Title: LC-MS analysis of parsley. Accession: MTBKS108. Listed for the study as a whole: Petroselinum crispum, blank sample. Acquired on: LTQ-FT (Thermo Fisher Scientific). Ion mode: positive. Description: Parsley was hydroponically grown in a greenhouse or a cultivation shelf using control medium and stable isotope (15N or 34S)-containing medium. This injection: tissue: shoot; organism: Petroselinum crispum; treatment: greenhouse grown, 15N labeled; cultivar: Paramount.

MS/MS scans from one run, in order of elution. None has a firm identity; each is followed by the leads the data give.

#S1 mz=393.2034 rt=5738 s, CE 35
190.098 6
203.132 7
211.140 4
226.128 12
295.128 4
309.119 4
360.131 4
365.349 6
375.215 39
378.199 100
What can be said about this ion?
Ion formula probably C23H30NaO4+. This ion alone may not settle the call. Some main peaks are unassigned, so the spectrum may be mixed.

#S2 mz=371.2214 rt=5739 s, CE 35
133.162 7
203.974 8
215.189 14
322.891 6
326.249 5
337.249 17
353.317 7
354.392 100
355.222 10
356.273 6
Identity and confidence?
Ion formula probably C23H31O4+. A better scan would help confirm this. Some main peaks are unassigned, so the spectrum may be mixed.

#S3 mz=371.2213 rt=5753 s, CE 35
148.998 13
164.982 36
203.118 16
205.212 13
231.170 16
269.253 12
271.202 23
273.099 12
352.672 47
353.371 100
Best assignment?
Ion formula probably C23H31O4+. Some main peaks are unassigned, so the spectrum may be mixed.

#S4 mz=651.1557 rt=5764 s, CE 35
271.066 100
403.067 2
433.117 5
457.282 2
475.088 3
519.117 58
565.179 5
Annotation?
Ion formula probably C29H31O17+. This spectrum alone may not be enough to confirm it.
Peak formulas, by exact mass: 271.066 = C8H15O10+

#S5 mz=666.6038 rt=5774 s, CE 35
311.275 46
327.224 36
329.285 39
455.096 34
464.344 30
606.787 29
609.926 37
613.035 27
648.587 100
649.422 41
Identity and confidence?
Ion formula probably C41H80NO5+. Some main peaks are unassigned, so the spectrum may be mixed.

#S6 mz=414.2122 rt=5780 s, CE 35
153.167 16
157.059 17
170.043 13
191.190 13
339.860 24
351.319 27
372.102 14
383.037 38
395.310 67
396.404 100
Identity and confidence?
Unassigned.

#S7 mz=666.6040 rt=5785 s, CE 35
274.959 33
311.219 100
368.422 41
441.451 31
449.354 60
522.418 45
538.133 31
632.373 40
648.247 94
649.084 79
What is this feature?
Ion formula probably C41H80NO5+. A better scan would help confirm this. Some main peaks are unassigned, so the spectrum may be mixed.

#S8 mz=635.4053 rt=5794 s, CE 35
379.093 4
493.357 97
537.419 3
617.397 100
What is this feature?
Mass differences fit H2O to 617.397. Formula candidates: C38H55N2O6+ (score 0.89, explains 63%). If right, neutral C38H54N2O6, [M+H]+. Assuming C38H55N2O6+: fragments: 617.397 C38H53N2O5+, 493.357 C35H45N2+.

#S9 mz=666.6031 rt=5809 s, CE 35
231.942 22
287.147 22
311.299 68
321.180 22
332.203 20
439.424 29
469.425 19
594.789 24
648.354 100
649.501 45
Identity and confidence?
Ion formula probably C41H80NO5+. A better scan would help confirm this. Some main peaks are unassigned, so the spectrum may be mixed.

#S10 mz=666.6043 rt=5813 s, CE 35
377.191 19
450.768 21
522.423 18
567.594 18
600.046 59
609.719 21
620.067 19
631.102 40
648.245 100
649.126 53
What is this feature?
Ion formula probably C41H80NO5+. A better scan would help confirm this. Some main peaks are unassigned, so the spectrum may be mixed.

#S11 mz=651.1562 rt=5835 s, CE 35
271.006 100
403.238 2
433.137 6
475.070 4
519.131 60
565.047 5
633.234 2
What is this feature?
Formula candidates: C26H35O17S+ (score 0.08, explains 82%).

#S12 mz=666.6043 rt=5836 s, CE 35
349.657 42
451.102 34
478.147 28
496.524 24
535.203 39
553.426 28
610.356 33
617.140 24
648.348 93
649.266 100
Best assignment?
Ion formula probably C41H80NO5+. A better scan would help confirm this. Some main peaks are unassigned, so the spectrum may be mixed.

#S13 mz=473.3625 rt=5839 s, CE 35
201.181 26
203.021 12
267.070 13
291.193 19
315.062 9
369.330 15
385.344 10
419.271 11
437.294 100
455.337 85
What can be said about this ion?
Ion formula probably C30H49O4+. A better scan would help confirm this. Some main peaks are unassigned, so the spectrum may be mixed.

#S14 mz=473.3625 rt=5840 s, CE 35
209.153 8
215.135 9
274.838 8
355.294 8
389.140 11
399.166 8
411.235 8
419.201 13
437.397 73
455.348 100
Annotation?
Ion formula probably C30H49O4+.

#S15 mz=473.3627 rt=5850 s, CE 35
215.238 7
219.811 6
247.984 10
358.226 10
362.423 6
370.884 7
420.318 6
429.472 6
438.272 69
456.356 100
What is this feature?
Ion formula probably C30H49O4+. A better scan would help confirm this.

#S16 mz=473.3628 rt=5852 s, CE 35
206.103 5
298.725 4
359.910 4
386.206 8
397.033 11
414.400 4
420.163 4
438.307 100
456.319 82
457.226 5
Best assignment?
Ion formula probably C30H49O4+. Some main peaks are unassigned, so the spectrum may be mixed.

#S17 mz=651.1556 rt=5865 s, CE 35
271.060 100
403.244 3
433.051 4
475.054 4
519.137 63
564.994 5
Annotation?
Formula candidates: C21H37N2O17P2+ (score 0.24, explains 83%).

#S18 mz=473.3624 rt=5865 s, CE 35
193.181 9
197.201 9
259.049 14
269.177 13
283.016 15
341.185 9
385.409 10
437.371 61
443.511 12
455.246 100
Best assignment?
Ion formula probably C30H49O4+. Some main peaks are unassigned, so the spectrum may be mixed.

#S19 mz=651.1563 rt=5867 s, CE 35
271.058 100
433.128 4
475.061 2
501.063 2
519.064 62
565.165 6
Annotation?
Ion formula probably C29H31O17+.

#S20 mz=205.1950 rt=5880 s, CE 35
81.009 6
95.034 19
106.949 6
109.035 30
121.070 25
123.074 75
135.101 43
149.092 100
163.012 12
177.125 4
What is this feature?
No confident match or formula.

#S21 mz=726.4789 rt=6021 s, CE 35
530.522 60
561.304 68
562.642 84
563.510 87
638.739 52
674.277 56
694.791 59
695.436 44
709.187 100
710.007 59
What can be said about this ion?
Mass differences fit CH5N to 695.436.

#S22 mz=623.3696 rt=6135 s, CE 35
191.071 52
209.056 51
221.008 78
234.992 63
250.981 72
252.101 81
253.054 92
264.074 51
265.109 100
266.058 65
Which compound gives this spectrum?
Formula candidates: C28H57N4O7P2+ (score 0.13, explains 96%).

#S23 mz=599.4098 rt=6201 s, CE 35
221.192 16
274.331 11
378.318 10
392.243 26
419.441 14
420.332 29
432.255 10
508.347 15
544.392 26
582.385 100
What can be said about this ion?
Mass differences fit NH3 to 582.385, C3H9NO2 to 508.347.

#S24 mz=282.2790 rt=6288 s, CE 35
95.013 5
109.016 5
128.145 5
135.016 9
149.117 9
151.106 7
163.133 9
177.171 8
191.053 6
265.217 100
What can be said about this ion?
Ion formula probably C18H36NO+. Some main peaks are unassigned, so the spectrum may be mixed.

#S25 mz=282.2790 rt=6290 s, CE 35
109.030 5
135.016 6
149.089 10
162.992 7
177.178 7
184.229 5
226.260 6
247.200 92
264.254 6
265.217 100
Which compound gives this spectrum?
Ion formula probably C18H36NO+. Some main peaks are unassigned, so the spectrum may be mixed.

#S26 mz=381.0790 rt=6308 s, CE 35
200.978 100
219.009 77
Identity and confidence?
Formula candidates: C12H17N2O12+ (score 0.14, explains 76%).

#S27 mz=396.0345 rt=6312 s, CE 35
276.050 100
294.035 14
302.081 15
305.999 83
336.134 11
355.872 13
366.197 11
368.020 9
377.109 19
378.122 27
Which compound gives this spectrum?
No confident match or formula.

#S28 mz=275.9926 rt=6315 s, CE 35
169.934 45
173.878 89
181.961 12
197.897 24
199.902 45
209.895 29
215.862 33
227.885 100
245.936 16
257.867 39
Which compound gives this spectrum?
Reads as inorganic or metal-containing ion.

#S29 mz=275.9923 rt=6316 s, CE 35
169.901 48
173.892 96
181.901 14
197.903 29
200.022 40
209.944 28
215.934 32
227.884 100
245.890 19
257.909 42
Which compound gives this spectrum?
Reads as inorganic or metal-containing ion.

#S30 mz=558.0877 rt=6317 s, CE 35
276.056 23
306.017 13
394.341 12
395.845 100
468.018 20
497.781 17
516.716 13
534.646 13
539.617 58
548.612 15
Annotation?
Reads as inorganic or metal-containing ion.

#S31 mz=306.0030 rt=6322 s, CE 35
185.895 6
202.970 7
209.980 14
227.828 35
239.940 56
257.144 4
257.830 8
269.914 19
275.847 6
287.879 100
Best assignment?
Reads as inorganic or metal-containing ion.

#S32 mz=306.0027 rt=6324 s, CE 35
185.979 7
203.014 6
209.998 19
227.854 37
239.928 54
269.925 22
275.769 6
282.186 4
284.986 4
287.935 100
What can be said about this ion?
Reads as inorganic or metal-containing ion.

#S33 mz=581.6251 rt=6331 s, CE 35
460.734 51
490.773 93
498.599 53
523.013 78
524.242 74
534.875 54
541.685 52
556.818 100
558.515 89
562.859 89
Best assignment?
Reads as inorganic or metal-containing ion.

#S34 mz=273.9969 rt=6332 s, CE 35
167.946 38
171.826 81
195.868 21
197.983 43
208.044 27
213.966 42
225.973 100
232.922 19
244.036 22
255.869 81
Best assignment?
Reads as inorganic or metal-containing ion.
